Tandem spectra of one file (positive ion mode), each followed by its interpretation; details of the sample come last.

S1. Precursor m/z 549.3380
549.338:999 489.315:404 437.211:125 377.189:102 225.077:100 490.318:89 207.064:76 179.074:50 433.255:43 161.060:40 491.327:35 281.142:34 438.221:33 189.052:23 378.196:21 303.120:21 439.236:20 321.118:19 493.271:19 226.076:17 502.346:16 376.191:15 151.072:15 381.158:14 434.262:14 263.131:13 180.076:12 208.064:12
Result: Likely formula C29H50O8 ([M+Na]+, ion C29H50NaO8+). RT = 294 s

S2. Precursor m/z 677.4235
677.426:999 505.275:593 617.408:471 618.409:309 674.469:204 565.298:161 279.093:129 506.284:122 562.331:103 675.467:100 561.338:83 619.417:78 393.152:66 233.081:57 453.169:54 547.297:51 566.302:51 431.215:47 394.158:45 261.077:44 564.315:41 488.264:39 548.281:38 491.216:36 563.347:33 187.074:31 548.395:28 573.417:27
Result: Tentative composition C36H62NaO10+. Confidence 0.66. RT = 307 s.
Fragment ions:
m/z 393.152 C18H26NaO8+
m/z 505.275 C26H42NaO8+
m/z 547.297 C28H44NaO9+
m/z 561.338 C30H50NaO8+
m/z 565.298 C28H46NaO10+
m/z 677.426 C36H62NaO10+ (precursor)

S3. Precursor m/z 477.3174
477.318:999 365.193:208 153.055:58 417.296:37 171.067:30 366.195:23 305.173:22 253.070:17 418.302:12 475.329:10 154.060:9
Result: Likely formula C26H46O6 ([M+Na]+, ion C26H46NaO6+). This scan alone may not settle the call. Confidence 0.79. RT = 310 s.
Fragment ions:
m/z 153.055 C8H9O3+
m/z 171.067 C8H11O4+
m/z 305.173 C16H26NaO4+
m/z 365.193 C18H30NaO6+
m/z 417.296 C24H42NaO4+ (C2H4O2 lost)
m/z 477.318 C26H46NaO6+ (precursor)

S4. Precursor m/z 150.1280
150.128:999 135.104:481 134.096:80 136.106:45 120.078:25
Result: Tentative composition C10H16N+. Confidence 0.90. RT = 311 s.
Fragment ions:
m/z 134.096 C9H12N+ (CH4 lost)
m/z 150.128 C10H16N+ (precursor)

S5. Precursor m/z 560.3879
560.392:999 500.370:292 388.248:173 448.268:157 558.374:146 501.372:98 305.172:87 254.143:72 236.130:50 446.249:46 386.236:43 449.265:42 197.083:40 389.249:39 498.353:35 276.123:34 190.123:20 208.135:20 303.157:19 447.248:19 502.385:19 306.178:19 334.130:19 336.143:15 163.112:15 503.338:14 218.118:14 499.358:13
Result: Likely formula C31H55NO6 ([M+Na]+, ion C31H55NNaO6+). Confidence 0.83. RT = 311 s.
Fragment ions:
m/z 163.112 C11H15O+
m/z 197.083 C10H13O4+
m/z 208.135 C12H18NO2+
m/z 254.143 C13H20NO4+
m/z 305.172 C16H26NaO4+
m/z 334.130 C15H21NNaO6+
m/z 336.143 C15H23NNaO6+
m/z 386.236 C21H33NNaO4+
m/z 388.248 C21H35NNaO4+
m/z 446.249 C23H37NNaO6+
m/z 448.268 C23H39NNaO6+
m/z 498.353 C29H49NNaO4+ (C2H6O2 lost)
m/z 500.370 C29H51NNaO4+ (C2H4O2 lost)
m/z 502.385 C29H53NNaO4+ (C2H2O2 lost)
m/z 503.338 C28H48NaO6+ (C3H7N lost)
m/z 560.392 C31H55NNaO6+ (precursor)

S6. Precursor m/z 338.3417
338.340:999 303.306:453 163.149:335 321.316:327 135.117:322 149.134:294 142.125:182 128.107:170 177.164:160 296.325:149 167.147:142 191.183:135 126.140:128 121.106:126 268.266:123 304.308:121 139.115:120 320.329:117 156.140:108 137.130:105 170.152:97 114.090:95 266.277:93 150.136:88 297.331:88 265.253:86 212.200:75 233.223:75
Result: Probably FA 22:1 amide, C22H43NO, as [M+H]+. Confidence 0.71. RT = 323 s.
Fragment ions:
m/z 114.090 C6H12NO+
m/z 128.107 C7H14NO+
m/z 135.117 C10H15+
m/z 142.125 C8H16NO+
m/z 149.134 C11H17+
m/z 156.140 C9H18NO+
m/z 163.149 C12H19+
m/z 177.164 C13H21+
m/z 212.200 C13H26NO+
m/z 265.253 C18H33O+ (C4H11N lost)
m/z 268.266 C17H34NO+ (C5H10 lost)
m/z 303.306 C22H39+ (H2O + NH3 lost)
m/z 320.329 C22H42N+ (H2O lost)
m/z 321.316 C22H41O+ (NH3 lost)
m/z 338.340 C22H44NO+ (precursor)

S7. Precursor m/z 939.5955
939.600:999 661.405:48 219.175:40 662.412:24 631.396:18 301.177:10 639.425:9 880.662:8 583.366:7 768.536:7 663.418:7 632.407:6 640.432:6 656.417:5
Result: Tentatively CC(C)(C)c1cc(CCC(=O)OCC(CO)(COC(=O)CCc2cc(C(C)(C)C)c(O)c(C(C)(C)C)c2)COC(=O)CCc2cc(C(C)(C)C)c(O)c(C(C)(C)C)c2)cc(C(C)(C)C)c1O (C56H84O10, [M+Na]+). Confidence 0.58. RT = 328 s.
Chance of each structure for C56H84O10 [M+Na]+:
CC(C)(C)c1cc(CCC(=O)OCC(CO)(COC(=O)CCc2cc(C(C)(C)C)c(O)c(C(C)(C)C)c2)COC(=O)CCc2cc(C(C)(C)C)c(O)c(C(C)(C)C)c2)cc(C(C)(C)C)c1O (0.58)
none of these (0.42)
Fragment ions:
m/z 301.177 C17H26NaO3+
m/z 939.600 C56H84NaO10+ (precursor)

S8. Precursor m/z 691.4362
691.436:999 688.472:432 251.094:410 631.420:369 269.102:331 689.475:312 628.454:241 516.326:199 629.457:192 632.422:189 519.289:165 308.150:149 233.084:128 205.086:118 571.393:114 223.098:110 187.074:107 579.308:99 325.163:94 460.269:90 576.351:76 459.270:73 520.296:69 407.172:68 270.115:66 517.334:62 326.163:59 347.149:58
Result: Likely formula C37H64O10 ([M+Na]+, ion C37H64NaO10+). Confidence 0.72. RT = 333 s.
Fragment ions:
m/z 233.084 C13H13O4+
m/z 251.094 C13H15O5+
m/z 407.172 C19H28NaO8+
m/z 459.270 C25H40NaO6+
m/z 631.420 C35H60NaO8+ (C2H4O2 lost)
m/z 691.436 C37H64NaO10+ (precursor)

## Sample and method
Instrument: micrOTOF-Q II
Study design: A tomato plant grown in a garden was swabbed with ethyl acetate soaked swabs at stems, branches, leaves and surrounding soil.
Sample: run type: blank
Title: Tomato Plant 3D Swabs with controls
